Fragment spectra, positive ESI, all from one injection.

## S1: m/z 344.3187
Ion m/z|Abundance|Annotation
83.0850|1|
88.0768|6|C4H10NO+
95.0861|1|
107.0868|1|
252.2716|3|
254.2863|2|C17H36N+ (loss of C3H6O3)
264.2689|2|C18H34N+ (loss of C2H8O3)
270.2839|3|
278.2861|1|
282.2818|22|C18H36NO+ (loss of C2H6O2)
283.2843|6|
284.2899|1|
300.2920|35|C18H38NO2+ (loss of C2H4O)
301.2962|8|
302.3004|1|
326.3109|2|
344.3195|100|precursor
-> Likely formula C20H41NO3 ([M+H]+, ion C20H42NO3+). Eluted at 7.4 min.
Possible structures for C20H41NO3 [M+H]+ (probability): 4-(hydroxymethyl)-2-methyl-6-tetradecyl-1,3-oxazinan-5-ol, CCCCCCCCCCCCCCC1OC(C)NC(CO)C1O (10%) | none of these (90%)

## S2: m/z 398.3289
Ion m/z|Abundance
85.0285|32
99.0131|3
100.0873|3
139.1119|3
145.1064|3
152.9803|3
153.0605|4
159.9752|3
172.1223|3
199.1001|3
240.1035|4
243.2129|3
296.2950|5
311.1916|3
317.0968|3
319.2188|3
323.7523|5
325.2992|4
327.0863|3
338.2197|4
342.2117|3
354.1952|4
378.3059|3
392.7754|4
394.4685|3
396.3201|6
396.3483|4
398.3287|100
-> Ion formula C23H44NO4+; adduct and structure open. A better scan would help confirm this. Eluted at 7.4 min.

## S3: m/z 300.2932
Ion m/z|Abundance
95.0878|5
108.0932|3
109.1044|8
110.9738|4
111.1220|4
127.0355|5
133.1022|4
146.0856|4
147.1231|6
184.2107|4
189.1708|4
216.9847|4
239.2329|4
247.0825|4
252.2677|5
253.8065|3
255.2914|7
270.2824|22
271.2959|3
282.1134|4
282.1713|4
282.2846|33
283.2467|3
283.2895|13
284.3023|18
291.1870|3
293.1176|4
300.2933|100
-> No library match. No confident formula. Mass differences fit CH2O to 270.2824. Eluted at 7.4 min.

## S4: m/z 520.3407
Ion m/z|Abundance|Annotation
86.0964|18|C5H12N+
100.0899|7|
104.1087|17|
169.1075|11|
175.0990|8|
184.0757|96|C12H10NO+
205.1655|9|
221.1578|7|
223.1519|7|
261.1686|7|
272.0274|8|
279.2357|7|
309.0941|7|
313.2654|9|
319.6633|8|
357.2278|9|
401.2701|8|
412.2018|8|
428.7203|9|
459.2579|13|
471.8081|7|
477.2738|8|
503.3435|11|
517.3488|14|
517.3993|9|
518.3240|45|
518.4044|8|
520.3421|100|precursor
-> Tentatively the lipid LPC 18:2 (C26H50NO7P, [M+H]+). Eluted at 7.4 min.

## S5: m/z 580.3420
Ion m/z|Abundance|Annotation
76.0208|6|C2H6NS+
79.0523|2|
81.0700|10|C6H9+
95.0860|3|C7H11+
110.1055|2|
121.0990|5|
123.1158|4|C9H15+
127.0558|2|
137.1361|3|
142.0382|3|
144.0145|3|
149.1335|3|C11H17+
162.0244|18|
163.1487|2|C12H19+
179.0505|40|
180.0551|5|
188.0456|2|C9H6N3O2+
209.1595|2|
233.0624|9|C13H13O2S+
245.0618|2|
291.0822|2|
308.0940|33|
310.0886|2|
348.2725|5|
451.3006|12|C25H43N2O3S+
452.3073|3|
577.4175|2|
580.3447|100|precursor
-> [M+H]+ of C30H49N3O6S; a weak lead is CC(C)=CCCC(C)=CCCC(C)=CCCC(C)=CCSCC(NC(=O)CCC(N)C(=O)O)C(=O)NCC(=O)O or something close to it. Class: Carboxylic acids and derivatives. Eluted at 7.4 min.
Possible structures for C30H49N3O6S [M+H]+ (probability): CC(C)=CCCC(C)=CCCC(C)=CCCC(C)=CCSCC(NC(=O)CCC(N)C(=O)O)C(=O)NCC(=O)O (63%) | CC(C)=CCCC(C)=CCCC(C)=CCCC(C)=CCNC(CCC(=O)NC(CS)C(=O)NCC(=O)O)C(=O)O (9%) | none of these (28%)

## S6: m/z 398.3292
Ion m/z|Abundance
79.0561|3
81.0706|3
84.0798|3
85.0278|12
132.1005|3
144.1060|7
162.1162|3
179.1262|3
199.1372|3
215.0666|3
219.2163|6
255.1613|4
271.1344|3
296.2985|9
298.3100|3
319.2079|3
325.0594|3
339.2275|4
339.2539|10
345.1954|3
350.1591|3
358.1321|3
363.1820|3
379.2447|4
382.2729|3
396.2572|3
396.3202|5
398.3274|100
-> Ion formula C23H44NO4+; adduct and structure open. A better scan would help confirm this. Eluted at 7.4 min.

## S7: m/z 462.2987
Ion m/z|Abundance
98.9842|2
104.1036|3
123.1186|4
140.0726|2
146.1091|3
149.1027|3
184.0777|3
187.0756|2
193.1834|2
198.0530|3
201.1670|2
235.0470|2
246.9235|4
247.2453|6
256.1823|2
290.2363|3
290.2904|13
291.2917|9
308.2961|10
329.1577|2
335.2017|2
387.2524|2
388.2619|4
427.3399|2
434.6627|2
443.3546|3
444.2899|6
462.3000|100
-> Best ion formula, uncertain: C23H45NO6P+. A better scan would help confirm this. Eluted at 7.4 min.

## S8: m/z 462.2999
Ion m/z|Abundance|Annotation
95.0841|2|C7H11+
125.0006|1|C2H6O4P+
142.0267|2|C2H9NO4P+
148.1180|1|
149.0988|1|
154.9484|1|
155.0127|2|
173.0220|2|
175.1358|1|
179.1801|1|C13H23+
184.0770|1|C12H10NO+
198.0545|1|
224.1927|1|
247.2461|3|
290.2863|18|C20H36N+
291.2863|2|
308.2985|8|
309.2976|1|
313.2827|1|
340.6524|1|
388.2597|3|C20H39NO4P+ (loss of C3H6O2)
404.2924|1|C21H43NO4P+ (loss of C2H2O2)
443.3121|1|
444.2927|7|
447.3073|1|
459.3266|1|
460.2594|1|
462.3001|100|precursor
-> Probably LPE O-18:3, C23H44NO6P, as [M+H]+. Eluted at 7.4 min.

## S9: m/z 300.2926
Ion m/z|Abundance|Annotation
83.0851|1|C6H11+
97.0984|1|
109.1048|2|
123.1199|1|
129.9727|1|
137.0266|1|
183.0636|1|
184.0100|1|
184.2074|1|C12H26N+
223.0514|1|
240.2717|2|
253.1042|1|
254.2882|4|
258.2625|1|
258.2831|1|
260.2076|1|
265.2579|1|
267.1917|1|
270.2488|1|
270.2812|9|C17H36NO+ (loss of CH2O)
271.2899|1|
282.1585|1|
282.2807|11|C18H36NO+ (loss of H2O)
283.2853|5|
284.2600|1|C17H34NO2+ (loss of CH4)
284.2980|2|
285.2977|1|
300.2926|100|precursor
-> Best ion formula, uncertain: C18H38NO2+. Eluted at 7.5 min.

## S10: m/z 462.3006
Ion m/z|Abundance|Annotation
79.0546|2|C6H7+
81.0700|2|C6H9+
98.9839|2|H4O4P+
105.0707|1|C8H9+
109.1005|2|C8H13+
121.1050|2|
140.1452|2|
155.0109|2|
172.9541|1|
173.0192|2|C3H10O6P+
175.1102|1|C12H15O+
184.0715|6|C5H15NO4P+
198.0592|2|
247.2449|5|
275.1667|2|
290.2870|29|C20H36N+
291.2898|8|
292.2874|2|
306.9334|2|
308.2983|8|
309.2960|4|
355.1380|2|
388.2635|4|C20H39NO4P+ (loss of C3H6O2)
422.7267|2|
442.3239|2|
444.2844|8|C23H43NO5P+ (loss of H2O)
459.2941|2|
462.2981|100|precursor
-> Probably LPE O-18:3, C23H44NO6P, as [M+H]+. Eluted at 7.5 min.

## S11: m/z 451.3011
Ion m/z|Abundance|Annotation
76.0212|16|C2H6NS+
81.0695|12|C6H9+
83.0861|6|C6H11+
93.0692|4|
95.0826|6|
109.1011|11|C8H13+
116.0178|4|
121.1015|15|C9H13+
123.1167|8|C9H15+
135.1147|9|
137.1351|11|
161.1373|4|C9H21S+
162.0223|27|C5H8NO3S+
163.1516|4|
179.0503|100|C13H7O+
180.0545|5|
181.0464|6|
192.1829|4|
216.0641|5|C12H10NO3+
273.2612|6|C17H37S+
313.2751|45|C19H37O3+
314.2757|4|
323.2731|4|
393.2419|4|
433.3385|4|
436.2805|10|
449.3012|5|
451.3006|28|precursor
-> Best ion formula, uncertain: C25H43N2O3S+. A better scan would help confirm this. Eluted at 7.5 min.
Possible structures for C25H42N2O3S [M+H]+ (probability): S-[(2E,6E,10E)-geranylgeranyl]-cysteinylglycine, CC(C)=CCCC(C)=CCCC(C)=CCCC(C)=CCSCC(N)C(=O)NCC(=O)O (27%) | none of these (73%)

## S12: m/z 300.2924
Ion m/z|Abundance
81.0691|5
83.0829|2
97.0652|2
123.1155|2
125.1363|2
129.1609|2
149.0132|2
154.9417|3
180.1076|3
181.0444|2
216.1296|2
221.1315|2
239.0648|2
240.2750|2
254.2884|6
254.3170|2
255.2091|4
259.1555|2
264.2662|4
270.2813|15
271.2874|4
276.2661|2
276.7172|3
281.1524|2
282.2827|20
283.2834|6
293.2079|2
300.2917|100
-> Best ion formula, uncertain: C18H38NO2+. Eluted at 7.5 min.

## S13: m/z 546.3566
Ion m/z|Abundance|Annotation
81.0691|3|
116.0731|5|
123.1091|2|
125.0029|2|
138.1393|2|
167.0247|4|
172.9566|2|
173.0323|2|
183.9514|2|
184.0402|2|
184.0759|100|C12H10NO+
185.0819|3|
242.0570|2|
269.0354|2|
276.0972|2|
289.2516|3|
317.1188|2|
331.2044|2|
363.2958|9|
376.6687|3|
461.1975|2|
472.2240|2|
474.3614|2|
529.3499|4|
543.2803|3|
543.3683|4|
544.3558|6|
546.3553|28|precursor
-> Likely formula C28H52NO7P ([M+H]+, ion C28H53NO7P+). Class: Glycerophospholipids. Eluted at 7.5 min.

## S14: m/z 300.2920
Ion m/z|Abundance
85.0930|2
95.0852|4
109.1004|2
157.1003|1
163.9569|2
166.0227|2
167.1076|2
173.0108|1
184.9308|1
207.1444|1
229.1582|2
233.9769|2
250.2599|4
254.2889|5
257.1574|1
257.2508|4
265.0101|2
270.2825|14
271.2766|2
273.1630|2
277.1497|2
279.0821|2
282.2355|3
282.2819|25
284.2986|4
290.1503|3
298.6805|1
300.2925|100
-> Ion formula C18H38NO2+; adduct and structure open. Eluted at 7.5 min.

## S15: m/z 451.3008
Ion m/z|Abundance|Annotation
76.0212|4|
81.0687|7|C6H9+
83.0860|3|
95.0868|6|C7H11+
107.0853|2|
116.0167|4|
121.1018|5|C9H13+
123.1165|4|C9H15+
137.1355|3|
155.0106|3|
161.1327|2|
162.0249|11|
163.1496|4|C12H19+
173.0208|3|
177.1711|2|
179.0491|28|
181.0450|2|
216.0658|3|
282.2816|12|C18H36NO+
283.2823|3|
313.2762|100|
314.2791|15|
393.2425|5|C23H37O3S+ (loss of C2H6N2)
436.2813|16|
437.2827|3|
449.2152|3|
451.3018|4|precursor
-> Best ion formula, uncertain: C25H43N2O3S+. A better scan would help confirm this. Eluted at 7.5 min.
Possible structures for C25H42N2O3S [M+H]+ (probability): S-[(2E,6E,10E)-geranylgeranyl]-cysteinylglycine, CC(C)=CCCC(C)=CCCC(C)=CCCC(C)=CCSCC(N)C(=O)NCC(=O)O (27%) | none of these (73%)

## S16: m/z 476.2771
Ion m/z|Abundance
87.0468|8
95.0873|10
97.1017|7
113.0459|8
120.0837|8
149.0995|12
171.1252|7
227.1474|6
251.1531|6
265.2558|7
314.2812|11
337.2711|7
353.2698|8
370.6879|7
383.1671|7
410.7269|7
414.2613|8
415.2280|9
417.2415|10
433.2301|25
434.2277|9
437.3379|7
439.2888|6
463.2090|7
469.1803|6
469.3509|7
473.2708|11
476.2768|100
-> Ion formula C21H44NNaO7P+; adduct and structure open. A better scan would help confirm this. Eluted at 7.5 min.

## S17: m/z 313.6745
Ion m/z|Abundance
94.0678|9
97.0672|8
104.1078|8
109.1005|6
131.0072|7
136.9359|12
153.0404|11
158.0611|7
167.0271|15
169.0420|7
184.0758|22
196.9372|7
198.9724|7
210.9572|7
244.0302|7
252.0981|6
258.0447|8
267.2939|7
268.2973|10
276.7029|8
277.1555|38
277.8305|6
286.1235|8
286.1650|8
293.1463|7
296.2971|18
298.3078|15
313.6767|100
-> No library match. No confident formula. Small ions: 104.1078 C5H14NO+. Eluted at 7.6 min.

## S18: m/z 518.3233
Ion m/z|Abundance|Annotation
86.0970|4|C5H12N+
104.1075|31|C5H14NO+
105.1106|2|
146.9852|7|C4H4O4P+
162.9519|1|
176.9935|1|
184.0754|3|C12H10NO+
313.2764|12|
314.2810|1|
415.2318|2|
459.2512|51|C21H41NaO7P+ (loss of C3H9N)
460.2526|11|
461.2597|2|
478.2723|1|
478.3233|2|
499.2165|1|
515.3133|17|
515.8169|11|
516.3224|5|
518.3236|100|precursor
-> Tentatively the lipid LPC 16:0 (C24H50NO7P, [M+Na]+). Eluted at 7.6 min.

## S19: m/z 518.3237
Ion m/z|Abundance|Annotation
86.0956|5|C5H12N+
104.1080|26|C5H14NO+
146.9839|5|C4H4O4P+
165.0024|2|
178.0748|1|
184.0769|9|C12H10NO+
233.1918|1|
313.1107|1|
313.2754|8|C19H37O3+
314.2885|2|
335.2534|1|
408.2964|1|
415.2253|3|
458.0151|1|
459.2504|51|C21H41NaO7P+ (loss of C3H9N)
460.2566|12|
461.2458|2|
463.3236|1|
478.3290|3|
485.7780|2|
486.2742|2|
496.3419|2|
515.3179|10|
515.3684|3|
515.8185|7|
516.3151|4|
516.4001|2|
518.3240|100|precursor
-> Tentatively the lipid LPC 16:0 (C24H50NO7P, [M+Na]+). Eluted at 7.6 min.

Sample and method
Organism or sample type: Mus musculus
MS platform: maXis
Preparation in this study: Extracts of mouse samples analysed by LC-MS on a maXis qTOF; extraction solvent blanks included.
Study design: Mouse liver samples from models of steatohepatitis progressing to hepatocellular carcinoma (MUP-uPA diet model and STAM model) with different immune-deficient genotypes. Metabolomics compares genotypes against wild type.
Sample: genotype: Cd8a knockout; model: MUP-uPA
Title: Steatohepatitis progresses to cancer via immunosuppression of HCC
